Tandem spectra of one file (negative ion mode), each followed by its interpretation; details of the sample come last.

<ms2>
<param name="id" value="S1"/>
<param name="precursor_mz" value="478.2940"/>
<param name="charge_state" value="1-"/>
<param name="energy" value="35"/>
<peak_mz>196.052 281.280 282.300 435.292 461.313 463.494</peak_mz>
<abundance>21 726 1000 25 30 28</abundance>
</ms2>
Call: Best ion formula, uncertain: C23H45NO7P-. This scan alone may not settle the call. Eluted at 5145 s.

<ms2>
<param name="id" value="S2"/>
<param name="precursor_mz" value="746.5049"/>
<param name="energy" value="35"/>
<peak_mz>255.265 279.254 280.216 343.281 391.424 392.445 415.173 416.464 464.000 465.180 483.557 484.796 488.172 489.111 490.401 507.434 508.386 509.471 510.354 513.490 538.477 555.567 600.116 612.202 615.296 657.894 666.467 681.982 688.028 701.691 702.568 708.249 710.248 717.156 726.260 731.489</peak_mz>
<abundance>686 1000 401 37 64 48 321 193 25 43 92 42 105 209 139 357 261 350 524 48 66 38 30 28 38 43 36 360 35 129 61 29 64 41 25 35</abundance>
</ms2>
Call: Best ion formula, uncertain: C40H74O10P-. What was isolated is the M+1 isotope of that ion. Eluted at 5146 s.

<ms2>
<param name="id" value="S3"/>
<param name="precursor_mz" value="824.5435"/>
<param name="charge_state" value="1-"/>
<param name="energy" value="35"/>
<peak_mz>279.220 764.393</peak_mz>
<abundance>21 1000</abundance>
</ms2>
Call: Best ion formula, uncertain: C45H79NO10P-. Some main peaks are unassigned, so the spectrum may be mixed. Eluted at 5147 s.

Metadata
Listed for the study as a whole: Petroselinum crispum, blank sample
Instrument: LTQ-FT (Thermo Fisher Scientific)
Sample metadata: tissue: shoot; cultivar: Paramount; organism: Petroselinum crispum
Data set: LC-MS analysis of parsley
Accession: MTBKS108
